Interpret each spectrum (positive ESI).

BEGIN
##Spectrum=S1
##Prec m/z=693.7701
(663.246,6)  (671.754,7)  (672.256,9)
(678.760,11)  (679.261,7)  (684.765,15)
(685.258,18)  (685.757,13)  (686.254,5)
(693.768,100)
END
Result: No annotation. RT = 1.2 min

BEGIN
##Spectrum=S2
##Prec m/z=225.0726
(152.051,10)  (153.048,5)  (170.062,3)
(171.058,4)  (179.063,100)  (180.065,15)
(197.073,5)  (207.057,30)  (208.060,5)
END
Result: Candidate ion formulas, none certain: C10H13N2O2S+, score 0.33. RT = 3.4 min

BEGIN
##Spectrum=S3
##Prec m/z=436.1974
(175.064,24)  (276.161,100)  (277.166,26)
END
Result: Candidate ion formulas, none certain: C22H30NO8+, score 0.48. RT = 4.0 min

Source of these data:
Source: Pseudomonas aeruginosa
Acquired on: micrOTOF-Q II
Preparation in this study: Cultures extracted with MeOH/ACN; LC-MS/MS on micrOTOF-Q II.
Material: culture extract
Extract: MeOH/ACN
Data set: Endophytic actinobacteria L ericoides interacting with Pathogens Bs3610 and PAO1
Repository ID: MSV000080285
